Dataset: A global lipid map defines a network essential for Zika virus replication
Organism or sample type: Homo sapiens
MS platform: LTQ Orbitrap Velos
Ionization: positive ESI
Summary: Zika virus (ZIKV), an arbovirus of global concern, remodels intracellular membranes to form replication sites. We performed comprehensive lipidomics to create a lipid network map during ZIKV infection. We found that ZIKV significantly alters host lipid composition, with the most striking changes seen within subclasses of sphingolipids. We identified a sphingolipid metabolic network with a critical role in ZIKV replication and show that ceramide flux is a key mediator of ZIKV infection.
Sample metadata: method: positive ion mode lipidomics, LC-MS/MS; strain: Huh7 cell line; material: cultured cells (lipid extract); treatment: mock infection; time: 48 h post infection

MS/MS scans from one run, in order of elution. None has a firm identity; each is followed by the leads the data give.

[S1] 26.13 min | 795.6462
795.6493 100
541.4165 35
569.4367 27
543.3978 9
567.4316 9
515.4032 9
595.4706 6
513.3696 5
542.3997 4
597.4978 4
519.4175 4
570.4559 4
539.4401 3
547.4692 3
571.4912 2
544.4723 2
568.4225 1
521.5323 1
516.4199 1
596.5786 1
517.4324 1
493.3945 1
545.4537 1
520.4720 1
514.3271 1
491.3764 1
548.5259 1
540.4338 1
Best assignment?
Ion formula probably C49H88NaO6+.

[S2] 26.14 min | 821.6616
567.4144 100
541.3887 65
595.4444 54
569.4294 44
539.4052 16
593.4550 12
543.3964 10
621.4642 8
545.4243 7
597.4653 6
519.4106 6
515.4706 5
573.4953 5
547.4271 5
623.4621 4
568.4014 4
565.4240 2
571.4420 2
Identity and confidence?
Ion formula probably C51H90NaO6+. This scan alone may not settle the call.

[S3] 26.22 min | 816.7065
547.4938 100 C32H67O6+
545.5023 62
799.7112 52
573.5004 40
519.4753 35 C34H63O3+
521.5061 25 C38H65+
575.5293 15 C37H69NO3+•
781.7321 11
493.4525 9
517.4626 8 C34H61O3+
571.4759 8
311.2593 4
599.5386 4
601.5846 3
543.5594 2
549.4888 2
261.2318 1
283.2130 1
285.3198 1
816.7018 1 C51H94NO6+ (precursor)
Identity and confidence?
Ion formula probably C51H94NO6+. Class: Glycerolipids.

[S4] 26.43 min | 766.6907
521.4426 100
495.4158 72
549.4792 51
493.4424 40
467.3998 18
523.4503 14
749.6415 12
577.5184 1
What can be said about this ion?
Composition C47H92NO6+; not identified further.

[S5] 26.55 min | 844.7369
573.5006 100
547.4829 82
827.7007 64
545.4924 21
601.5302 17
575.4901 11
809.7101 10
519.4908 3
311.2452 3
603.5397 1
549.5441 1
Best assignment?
Ion formula probably C53H98NO6+.

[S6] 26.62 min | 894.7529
547.5210 100 C40H67+
877.7786 69
623.5471 28
573.5240 20 C38H69O3+
521.4974 14 C37H63N+•
549.5406 11 C40H69+
575.5513 10
571.5308 7 C35H71O5+
599.5621 7 C37H75O5+
311.2686 7
625.5359 6
859.8107 6
597.5280 6
595.4938 6 C36H67O6+
651.5974 5
649.5608 5
313.2933 4
545.5541 4
339.3078 3
621.5323 2
285.2279 2
295.2639 2
519.4924 2
894.7538 2 C57H100NO6+ (precursor)
627.5725 2
577.5680 1
321.3516 1
Best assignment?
Ion formula probably C57H100NO6+. Class: Glycerolipids.

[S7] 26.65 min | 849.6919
849.6931 100 C53H94NaO6+ (precursor)
595.4699 14
573.4873 10
569.4542 9
547.4724 9
567.4388 3
545.4565 2
623.5016 2
601.5182 1
597.4847 1
575.5033 1
237.2215 1 C16H29O+
95.0852 1 C7H11+
135.1170 1 C10H15+
121.1011 1 C9H13+
621.4860 1 C39H66NaO4+
311.2580 1 C19H35O3+
219.2102 1 C16H27+
97.1008 1 C7H13+
109.1012 1 C8H13+
123.1170 1
303.2301 1
599.5009 1
149.1324 1
137.1326 1
Best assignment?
Ion formula probably C53H94NaO6+.

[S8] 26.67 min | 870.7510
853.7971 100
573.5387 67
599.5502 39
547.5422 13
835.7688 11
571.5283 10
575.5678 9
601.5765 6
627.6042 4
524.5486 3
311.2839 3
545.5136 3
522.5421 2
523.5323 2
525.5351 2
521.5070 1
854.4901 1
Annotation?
Ion formula probably C55H100NO6+. This scan alone may not settle the call. Much of the strong signal is not assigned to this ion.

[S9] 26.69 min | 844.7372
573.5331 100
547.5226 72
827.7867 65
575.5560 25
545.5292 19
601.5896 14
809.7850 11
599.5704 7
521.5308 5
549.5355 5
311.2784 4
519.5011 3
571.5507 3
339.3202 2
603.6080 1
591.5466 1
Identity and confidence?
Ion formula probably C53H98NO6+.

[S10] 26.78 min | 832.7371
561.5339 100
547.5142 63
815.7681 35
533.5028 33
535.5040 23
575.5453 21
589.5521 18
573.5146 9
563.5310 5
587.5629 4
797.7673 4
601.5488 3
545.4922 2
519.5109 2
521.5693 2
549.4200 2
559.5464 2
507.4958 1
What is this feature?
Ion formula probably C52H98NO6+.

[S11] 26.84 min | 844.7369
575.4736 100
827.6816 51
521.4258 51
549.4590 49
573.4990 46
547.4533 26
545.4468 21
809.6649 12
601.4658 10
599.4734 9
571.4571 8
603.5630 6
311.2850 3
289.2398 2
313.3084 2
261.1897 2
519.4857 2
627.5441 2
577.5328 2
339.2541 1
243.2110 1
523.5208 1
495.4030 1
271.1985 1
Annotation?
Ion formula probably C53H98NO6+. Much of the strong signal is not assigned to this ion.

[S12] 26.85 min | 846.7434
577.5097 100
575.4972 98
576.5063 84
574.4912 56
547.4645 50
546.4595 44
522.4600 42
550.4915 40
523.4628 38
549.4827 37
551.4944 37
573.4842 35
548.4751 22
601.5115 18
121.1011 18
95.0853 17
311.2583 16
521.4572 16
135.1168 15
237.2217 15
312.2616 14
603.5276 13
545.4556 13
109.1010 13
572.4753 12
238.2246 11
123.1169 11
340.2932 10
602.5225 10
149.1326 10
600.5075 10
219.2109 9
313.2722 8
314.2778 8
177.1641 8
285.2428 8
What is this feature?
Ion formula probably C53H98NO6+. The selected precursor is its M+2 isotope peak.

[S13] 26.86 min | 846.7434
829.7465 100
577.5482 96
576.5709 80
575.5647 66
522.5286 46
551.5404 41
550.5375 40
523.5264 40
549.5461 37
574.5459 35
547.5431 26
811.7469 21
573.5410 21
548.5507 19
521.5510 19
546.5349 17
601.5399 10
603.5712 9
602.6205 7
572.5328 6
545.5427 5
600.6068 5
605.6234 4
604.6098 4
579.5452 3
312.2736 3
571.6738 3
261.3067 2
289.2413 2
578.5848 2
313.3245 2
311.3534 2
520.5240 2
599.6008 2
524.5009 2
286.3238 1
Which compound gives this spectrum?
Composition C53H98NO6+; not identified further. The selected precursor is its M+2 isotope peak.

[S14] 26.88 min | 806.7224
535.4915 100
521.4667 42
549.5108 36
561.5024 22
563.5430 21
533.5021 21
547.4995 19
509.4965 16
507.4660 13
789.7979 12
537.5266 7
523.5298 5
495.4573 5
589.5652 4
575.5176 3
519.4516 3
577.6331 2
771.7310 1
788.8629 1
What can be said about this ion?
Ion formula probably C50H96NO6+.

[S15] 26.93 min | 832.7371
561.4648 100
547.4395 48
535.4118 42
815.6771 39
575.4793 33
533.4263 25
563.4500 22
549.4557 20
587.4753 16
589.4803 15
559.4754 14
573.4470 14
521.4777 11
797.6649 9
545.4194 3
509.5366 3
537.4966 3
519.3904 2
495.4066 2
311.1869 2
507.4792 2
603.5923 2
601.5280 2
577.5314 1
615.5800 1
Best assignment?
Ion formula probably C52H98NO6+. Much of the strong signal is not assigned to this ion.

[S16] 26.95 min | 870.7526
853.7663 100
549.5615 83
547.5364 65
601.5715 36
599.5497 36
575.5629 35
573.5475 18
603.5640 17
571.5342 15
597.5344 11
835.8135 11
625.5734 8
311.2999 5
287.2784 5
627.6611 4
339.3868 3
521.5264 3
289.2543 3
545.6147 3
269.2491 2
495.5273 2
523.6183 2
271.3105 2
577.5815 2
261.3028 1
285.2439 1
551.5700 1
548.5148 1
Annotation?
Ion formula probably C55H100NO6+.
